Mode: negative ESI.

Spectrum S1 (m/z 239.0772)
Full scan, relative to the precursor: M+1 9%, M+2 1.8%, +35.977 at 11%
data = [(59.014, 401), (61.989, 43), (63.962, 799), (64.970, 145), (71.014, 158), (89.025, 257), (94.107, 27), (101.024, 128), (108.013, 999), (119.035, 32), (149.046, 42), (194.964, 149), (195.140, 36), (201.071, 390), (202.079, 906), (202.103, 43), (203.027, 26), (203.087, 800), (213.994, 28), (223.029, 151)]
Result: Best ion formula, uncertain: C8H15O8-. Much of the strong signal is not assigned to this ion. Eluted at 243 s. CE 40.

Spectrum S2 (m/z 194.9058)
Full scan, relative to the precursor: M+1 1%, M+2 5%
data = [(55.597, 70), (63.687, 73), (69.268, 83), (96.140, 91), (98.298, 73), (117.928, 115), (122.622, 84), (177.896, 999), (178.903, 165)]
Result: Likely inorganic or metal-containing ion. Eluted at 247 s. CE 40.

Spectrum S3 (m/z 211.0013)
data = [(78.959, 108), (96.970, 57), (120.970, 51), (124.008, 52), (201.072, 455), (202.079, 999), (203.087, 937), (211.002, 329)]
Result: Ion C5H8O7P-, likely [M-H]- of C5H9O7P; structure open. Much of the strong signal is not assigned to this ion. Eluted at 237 s. CE 40.

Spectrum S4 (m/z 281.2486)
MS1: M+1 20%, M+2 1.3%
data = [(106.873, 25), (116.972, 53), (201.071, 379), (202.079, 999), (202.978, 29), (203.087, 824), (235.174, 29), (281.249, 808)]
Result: Ion formula C18H33O2-; adduct and structure open. Much of the strong signal is not assigned to this ion. Eluted at 249 s. CE 40.

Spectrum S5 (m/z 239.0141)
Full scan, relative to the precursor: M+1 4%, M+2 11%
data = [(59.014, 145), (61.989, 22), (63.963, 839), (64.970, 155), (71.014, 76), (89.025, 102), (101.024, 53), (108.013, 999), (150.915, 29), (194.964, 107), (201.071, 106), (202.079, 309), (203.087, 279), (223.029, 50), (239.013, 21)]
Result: Fragments with one fitting formula: 71.014 C3H3O2-, 59.014 C2H3O2-. Formula: undetermined. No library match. Eluted at 242 s. CE 40.

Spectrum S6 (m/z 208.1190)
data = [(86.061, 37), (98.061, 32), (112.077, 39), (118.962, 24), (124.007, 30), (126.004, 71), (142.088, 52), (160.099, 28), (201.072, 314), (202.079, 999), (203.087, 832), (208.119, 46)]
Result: Best ion formula, uncertain: C8H18NO5-. Much of the strong signal is not assigned to this ion. Eluted at 238 s. CE 40.

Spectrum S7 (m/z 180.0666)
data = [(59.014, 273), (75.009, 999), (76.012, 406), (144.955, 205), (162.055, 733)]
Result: Neutral losses: H2O to 162.055. Fragments with one fitting formula: 75.009 C2H3O3-, 59.014 C2H3O2-. Formula: undetermined. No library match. The spectrum may be mixed. Eluted at 242 s. CE 30.

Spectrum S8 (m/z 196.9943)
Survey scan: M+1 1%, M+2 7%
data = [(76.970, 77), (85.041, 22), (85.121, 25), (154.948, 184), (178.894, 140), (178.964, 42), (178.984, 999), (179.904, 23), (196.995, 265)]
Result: Likely inorganic or metal-containing ion. Eluted at 248 s. CE 40.

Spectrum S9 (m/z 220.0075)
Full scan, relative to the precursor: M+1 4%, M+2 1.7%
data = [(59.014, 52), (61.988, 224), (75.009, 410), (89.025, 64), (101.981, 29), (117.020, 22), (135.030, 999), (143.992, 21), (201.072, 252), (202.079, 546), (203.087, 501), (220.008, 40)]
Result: Formula: undetermined. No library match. Eluted at 249 s. CE 40.

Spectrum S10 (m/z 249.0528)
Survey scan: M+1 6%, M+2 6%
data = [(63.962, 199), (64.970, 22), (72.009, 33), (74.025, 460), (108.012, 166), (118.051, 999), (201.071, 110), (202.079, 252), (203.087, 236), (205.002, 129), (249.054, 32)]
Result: Fragments with one fitting formula: 74.025 C2H4NO2-. Formula: undetermined. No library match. Eluted at 241 s. CE 40.

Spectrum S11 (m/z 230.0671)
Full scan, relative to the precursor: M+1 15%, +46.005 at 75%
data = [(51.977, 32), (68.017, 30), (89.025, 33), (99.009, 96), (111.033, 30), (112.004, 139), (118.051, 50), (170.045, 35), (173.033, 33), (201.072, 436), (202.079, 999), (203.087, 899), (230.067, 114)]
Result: Best ion formula, uncertain: C9H12NO6-. This ion alone may not settle the call. Much of the strong signal is not assigned to this ion. Eluted at 246 s. CE 40.

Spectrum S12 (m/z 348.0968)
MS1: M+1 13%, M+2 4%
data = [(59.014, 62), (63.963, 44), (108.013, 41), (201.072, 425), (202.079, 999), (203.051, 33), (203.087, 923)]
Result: Fragments with one fitting formula: 59.014 C2H3O2-. Tentative formulas, best first: C17H13F3N3O2- 0.65; C19H17ClF2NO- 0.34. Top candidate: [M-H]- of C17H14F3N3O2. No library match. Eluted at 243 s. CE 40.

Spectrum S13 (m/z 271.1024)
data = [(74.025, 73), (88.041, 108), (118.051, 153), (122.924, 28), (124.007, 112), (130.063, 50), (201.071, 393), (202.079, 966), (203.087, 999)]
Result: Fragments with one fitting formula: 118.051 C4H8NO3-, 88.041 C3H6NO2-, 74.025 C2H4NO2-. Formula: undetermined. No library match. Eluted at 238 s. CE 40.

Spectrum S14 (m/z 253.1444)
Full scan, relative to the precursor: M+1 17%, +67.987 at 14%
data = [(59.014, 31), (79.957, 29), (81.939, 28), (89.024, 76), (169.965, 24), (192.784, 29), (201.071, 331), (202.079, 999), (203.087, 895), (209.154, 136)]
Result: Neutral losses: CO2 to 209.154. Fragments with one fitting formula: 89.024 C3H5O3-. Formula: undetermined. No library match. Eluted at 240 s. CE 40.

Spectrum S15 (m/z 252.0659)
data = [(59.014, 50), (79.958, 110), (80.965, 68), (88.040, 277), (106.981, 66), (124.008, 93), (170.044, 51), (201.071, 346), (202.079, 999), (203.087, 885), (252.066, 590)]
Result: Fragments with one fitting formula: 88.040 C3H6NO2-, 59.014 C2H3O2-. Formula: undetermined. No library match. Eluted at 237 s. CE 40.

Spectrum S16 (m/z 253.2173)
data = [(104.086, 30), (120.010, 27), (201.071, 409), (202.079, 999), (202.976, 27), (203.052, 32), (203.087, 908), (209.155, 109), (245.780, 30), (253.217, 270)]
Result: Ion C16H29O2-, likely [M-H]- of C16H30O2; structure open. Much of the strong signal is not assigned to this ion. The spectrum may be mixed. Eluted at 248 s. CE 40.

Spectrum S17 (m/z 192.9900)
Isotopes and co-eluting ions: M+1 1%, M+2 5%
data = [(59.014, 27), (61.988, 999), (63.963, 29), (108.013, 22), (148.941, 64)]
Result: Tentative formulas, best first: C4H2FN2O6- 0.99. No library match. Eluted at 243 s. CE 40.

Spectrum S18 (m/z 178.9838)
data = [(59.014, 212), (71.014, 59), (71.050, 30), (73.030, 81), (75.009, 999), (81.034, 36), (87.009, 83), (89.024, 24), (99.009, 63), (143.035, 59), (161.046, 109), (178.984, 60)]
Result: Tentative formulas, best first: C5H7O3S2- 0.75. Top candidate: [M-H]- of C5H8O3S2. Under C5H7O3S2-: peaks explained: 99.009 C4H3O3-, 87.009 C3H3O3-, 75.009 C2H3O3-, 73.030 C3H5O2-, 71.014 C3H3O2-, 59.014 C2H3O2-. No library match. The spectrum may be mixed. Eluted at 246 s. CE 40.

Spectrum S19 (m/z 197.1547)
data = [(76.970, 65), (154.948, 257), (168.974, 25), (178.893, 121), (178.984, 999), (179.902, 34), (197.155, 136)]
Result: Best ion formula, uncertain: C12H21O2-. Much of the strong signal is not assigned to this ion. The spectrum may be mixed. Eluted at 248 s. CE 40.

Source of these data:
Instrument: Thermo Orbitrap Exploris 120
Run details: run type: pooled QC; material: Colon; chromatography: HILIC; Premier ZHILIC column (2.1 × 100 mm, 1.7 μm)
Project: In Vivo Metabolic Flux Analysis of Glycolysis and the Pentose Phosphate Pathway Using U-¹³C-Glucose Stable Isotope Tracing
